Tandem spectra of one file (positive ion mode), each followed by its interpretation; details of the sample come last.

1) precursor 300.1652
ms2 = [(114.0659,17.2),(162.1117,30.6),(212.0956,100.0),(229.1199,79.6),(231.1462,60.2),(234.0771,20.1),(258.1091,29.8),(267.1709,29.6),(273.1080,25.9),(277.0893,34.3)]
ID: By mass alone: 114.0659 C4H8N3O+. Retention 11.7 min.

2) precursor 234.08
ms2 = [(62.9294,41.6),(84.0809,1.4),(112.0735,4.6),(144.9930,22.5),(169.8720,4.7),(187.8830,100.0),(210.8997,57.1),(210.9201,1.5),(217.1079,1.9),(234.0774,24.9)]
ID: Likely inorganic or metal-containing ion. Estimated probability 0.80. Retention 11.7 min.

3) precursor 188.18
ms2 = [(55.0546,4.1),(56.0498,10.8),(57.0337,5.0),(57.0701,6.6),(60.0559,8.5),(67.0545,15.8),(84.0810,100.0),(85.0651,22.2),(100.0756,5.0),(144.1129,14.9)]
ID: Not annotated. Retention 11.8 min.

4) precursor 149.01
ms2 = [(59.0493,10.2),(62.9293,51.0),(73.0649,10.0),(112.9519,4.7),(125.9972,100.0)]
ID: Not annotated. Retention 11.8 min.

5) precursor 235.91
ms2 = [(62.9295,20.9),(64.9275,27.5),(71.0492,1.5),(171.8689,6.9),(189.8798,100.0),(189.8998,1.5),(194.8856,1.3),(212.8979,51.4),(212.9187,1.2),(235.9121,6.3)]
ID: Likely inorganic or metal-containing ion. Estimated probability 0.80. Retention 11.8 min.

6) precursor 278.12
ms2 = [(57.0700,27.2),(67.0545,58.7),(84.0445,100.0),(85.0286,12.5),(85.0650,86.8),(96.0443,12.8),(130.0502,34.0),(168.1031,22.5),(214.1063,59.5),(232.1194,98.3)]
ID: By mass alone: 96.0443 C5H6NO+, 85.0650 C5H9O+, 85.0286 C4H5O2+, 84.0445 C4H6NO+, 67.0545 C5H7+, 57.0700 C4H9+. Retention 11.7 min.

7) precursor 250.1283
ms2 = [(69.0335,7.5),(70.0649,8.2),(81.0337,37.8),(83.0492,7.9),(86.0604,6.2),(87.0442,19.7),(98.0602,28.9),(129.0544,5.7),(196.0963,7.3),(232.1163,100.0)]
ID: By mass alone: 129.0544 C6H9O3+, 98.0602 C5H8NO+, 87.0442 C4H7O2+, 86.0604 C4H8NO+, 83.0492 C5H7O+, 70.0649 C4H8N+, 69.0335 C4H5O+. Retention 11.7 min.

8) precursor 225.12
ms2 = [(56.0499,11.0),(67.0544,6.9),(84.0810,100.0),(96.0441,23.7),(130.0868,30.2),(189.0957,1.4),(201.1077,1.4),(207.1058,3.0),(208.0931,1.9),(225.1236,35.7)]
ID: By mass alone: 130.0868 C6H12NO2+, 84.0810 C5H10N+, 67.0544 C5H7+, 56.0499 C3H6N+. Retention 11.8 min.

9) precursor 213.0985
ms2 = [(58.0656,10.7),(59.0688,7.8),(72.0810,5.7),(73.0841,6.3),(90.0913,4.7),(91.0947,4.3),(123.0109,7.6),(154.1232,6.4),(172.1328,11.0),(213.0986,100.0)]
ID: Composition C7H18NO4S+; not identified further. What was isolated is the M+1 isotope of that ion. Retention 11.8 min.

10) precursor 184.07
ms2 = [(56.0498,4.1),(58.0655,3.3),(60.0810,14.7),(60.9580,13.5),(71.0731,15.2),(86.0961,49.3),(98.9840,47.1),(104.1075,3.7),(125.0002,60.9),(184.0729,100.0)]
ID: By mass alone: 60.0810 C3H10N+, 58.0655 C3H8N+, 56.0498 C3H6N+. Retention 11.8 min.

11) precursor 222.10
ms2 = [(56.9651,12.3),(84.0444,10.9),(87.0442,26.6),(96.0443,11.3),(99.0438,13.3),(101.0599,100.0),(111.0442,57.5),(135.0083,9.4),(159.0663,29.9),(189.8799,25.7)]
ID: By mass alone: 159.0663 C8H7N4+, 101.0599 C5H9O2+, 99.0438 C5H7O2+, 87.0442 C4H7O2+, 84.0444 C4H6NO+. Retention 11.7 min.

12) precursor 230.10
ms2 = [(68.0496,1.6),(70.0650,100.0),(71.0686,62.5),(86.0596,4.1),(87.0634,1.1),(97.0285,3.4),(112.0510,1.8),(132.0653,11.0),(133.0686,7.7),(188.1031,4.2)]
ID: By mass alone: 132.0653 C5H10NO3+, 70.0650 C4H8N+. Retention 11.8 min.

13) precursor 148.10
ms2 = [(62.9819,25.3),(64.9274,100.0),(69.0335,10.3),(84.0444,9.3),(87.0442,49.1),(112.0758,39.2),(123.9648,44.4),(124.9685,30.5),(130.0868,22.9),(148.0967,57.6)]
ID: No confident match or formula. Retention 11.7 min.

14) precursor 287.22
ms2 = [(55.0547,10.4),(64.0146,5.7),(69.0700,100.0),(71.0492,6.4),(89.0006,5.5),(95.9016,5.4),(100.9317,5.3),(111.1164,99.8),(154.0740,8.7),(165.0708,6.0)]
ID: By mass alone: 71.0492 C4H7O+, 69.0700 C5H9+, 55.0547 C4H7+. Retention 11.7 min.

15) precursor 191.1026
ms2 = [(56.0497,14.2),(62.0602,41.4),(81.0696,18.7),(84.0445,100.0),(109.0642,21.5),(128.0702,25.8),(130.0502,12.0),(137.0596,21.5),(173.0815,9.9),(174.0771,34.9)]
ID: By mass alone: 174.0771 C8H8N5+, 130.0502 C5H8NO3+, 84.0445 C4H6NO+, 81.0696 C6H9+, 62.0602 C2H8NO+, 56.0497 C3H6N+. Retention 11.6 min.

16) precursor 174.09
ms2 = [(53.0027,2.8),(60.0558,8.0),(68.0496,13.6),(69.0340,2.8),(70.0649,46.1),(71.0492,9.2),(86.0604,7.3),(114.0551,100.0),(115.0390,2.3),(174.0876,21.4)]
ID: By mass alone: 86.0604 C4H8NO+, 71.0492 C4H7O+, 70.0649 C4H8N+, 68.0496 C4H6N+. Retention 11.7 min.

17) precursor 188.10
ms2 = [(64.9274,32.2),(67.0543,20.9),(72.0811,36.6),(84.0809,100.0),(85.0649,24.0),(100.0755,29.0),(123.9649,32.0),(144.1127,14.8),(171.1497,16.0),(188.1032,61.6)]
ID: No confident match or formula. Retention 11.7 min.

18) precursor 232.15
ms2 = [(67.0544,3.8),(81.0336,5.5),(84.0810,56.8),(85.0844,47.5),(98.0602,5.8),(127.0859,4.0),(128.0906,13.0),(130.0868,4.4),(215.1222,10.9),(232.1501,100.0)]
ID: By mass alone: 84.0810 C5H10N+, 67.0544 C5H7+. Retention 11.7 min.

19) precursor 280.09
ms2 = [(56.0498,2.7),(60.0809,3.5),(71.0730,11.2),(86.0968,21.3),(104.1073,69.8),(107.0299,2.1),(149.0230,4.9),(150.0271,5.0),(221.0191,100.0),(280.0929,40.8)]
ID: By mass alone: 86.0968 C5H12N+. Retention 11.6 min.

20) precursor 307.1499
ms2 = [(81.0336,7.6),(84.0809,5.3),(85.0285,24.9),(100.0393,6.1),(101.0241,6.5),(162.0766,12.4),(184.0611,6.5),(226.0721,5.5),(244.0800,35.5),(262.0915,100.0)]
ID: By mass alone: 162.0766 C6H12NO4+, 100.0393 C4H6NO2+, 85.0285 C4H5O2+, 84.0809 C5H10N+, 81.0336 C5H5O+. Retention 11.6 min.

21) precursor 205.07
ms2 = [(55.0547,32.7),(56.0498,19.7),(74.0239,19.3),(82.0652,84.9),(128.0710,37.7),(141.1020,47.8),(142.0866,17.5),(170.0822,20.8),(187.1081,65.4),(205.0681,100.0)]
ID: By mass alone: 142.0866 C7H12NO2+, 128.0710 C6H10NO2+, 82.0652 C5H8N+, 74.0239 C2H4NO2+, 56.0498 C3H6N+, 55.0547 C4H7+. Retention 11.6 min.

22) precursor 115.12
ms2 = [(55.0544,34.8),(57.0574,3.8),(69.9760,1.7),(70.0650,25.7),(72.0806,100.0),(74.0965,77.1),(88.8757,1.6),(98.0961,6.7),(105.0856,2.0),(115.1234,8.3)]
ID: No confident match or formula. Retention 11.7 min.

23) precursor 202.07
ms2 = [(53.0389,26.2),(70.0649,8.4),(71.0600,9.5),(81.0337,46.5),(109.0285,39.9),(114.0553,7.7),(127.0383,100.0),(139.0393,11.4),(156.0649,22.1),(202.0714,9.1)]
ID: By mass alone: 139.0393 C7H7O3+, 114.0553 C5H8NO2+, 109.0285 C6H5O2+, 81.0337 C5H5O+, 71.0600 C3H7N2+, 70.0649 C4H8N+, 53.0389 C4H5+. Retention 11.8 min.

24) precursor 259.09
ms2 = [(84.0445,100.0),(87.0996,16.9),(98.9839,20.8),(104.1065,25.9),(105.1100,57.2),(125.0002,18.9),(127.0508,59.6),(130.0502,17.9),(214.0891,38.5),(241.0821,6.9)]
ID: By mass alone: 130.0502 C5H8NO3+, 84.0445 C4H6NO+. Retention 11.6 min.

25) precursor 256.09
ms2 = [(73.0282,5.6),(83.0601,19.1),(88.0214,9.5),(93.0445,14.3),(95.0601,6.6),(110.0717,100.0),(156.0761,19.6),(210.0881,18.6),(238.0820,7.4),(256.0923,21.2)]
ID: By mass alone: 110.0717 C5H8N3+, 95.0601 C5H7N2+, 93.0445 C5H5N2+, 83.0601 C4H7N2+, 73.0282 C3H5O2+. Retention 11.7 min.

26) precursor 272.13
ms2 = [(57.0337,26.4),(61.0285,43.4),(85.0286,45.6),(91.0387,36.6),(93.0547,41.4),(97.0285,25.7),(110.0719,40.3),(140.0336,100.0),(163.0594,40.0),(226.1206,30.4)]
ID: By mass alone: 97.0285 C5H5O2+, 93.0547 C3H9O3+, 91.0387 C3H7O3+, 85.0286 C4H5O2+, 61.0285 C2H5O2+, 57.0337 C3H5O+. Retention 11.7 min.

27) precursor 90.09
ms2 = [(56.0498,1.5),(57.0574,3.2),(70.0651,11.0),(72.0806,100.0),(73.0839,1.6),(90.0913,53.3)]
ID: By mass alone: 72.0806 C4H10N+. Retention 11.7 min.

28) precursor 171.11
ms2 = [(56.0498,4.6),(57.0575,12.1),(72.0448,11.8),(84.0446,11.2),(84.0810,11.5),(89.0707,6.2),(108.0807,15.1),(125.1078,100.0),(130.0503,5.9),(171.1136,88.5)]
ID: By mass alone: 89.0707 C3H9N2O+. Retention 11.8 min.

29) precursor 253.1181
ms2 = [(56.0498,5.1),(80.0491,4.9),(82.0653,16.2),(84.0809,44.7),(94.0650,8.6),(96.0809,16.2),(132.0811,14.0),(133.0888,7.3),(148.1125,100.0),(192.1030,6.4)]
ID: By mass alone: 148.1125 C10H14N+, 132.0811 C9H10N+, 96.0809 C6H10N+, 94.0650 C6H8N+, 84.0809 C5H10N+, 82.0653 C5H8N+, 56.0498 C3H6N+. Retention 11.8 min.

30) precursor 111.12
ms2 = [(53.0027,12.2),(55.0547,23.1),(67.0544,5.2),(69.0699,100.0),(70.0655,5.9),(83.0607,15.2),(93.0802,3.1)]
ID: No confident match or formula. Retention 11.7 min.

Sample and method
Organism or sample type: Homo sapiens
Mass spectrometer: Q Exactive
Study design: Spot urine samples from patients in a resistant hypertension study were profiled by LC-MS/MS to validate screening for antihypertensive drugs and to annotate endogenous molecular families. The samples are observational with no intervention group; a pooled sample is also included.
Sample metadata: extract: chloroform/methanol/water (1:3:1); clinical group: resistant hypertension patients; material: urine; smoking: NonSmoker; method: pHILIC, Q Exactive, positive mode MS/MS
Study: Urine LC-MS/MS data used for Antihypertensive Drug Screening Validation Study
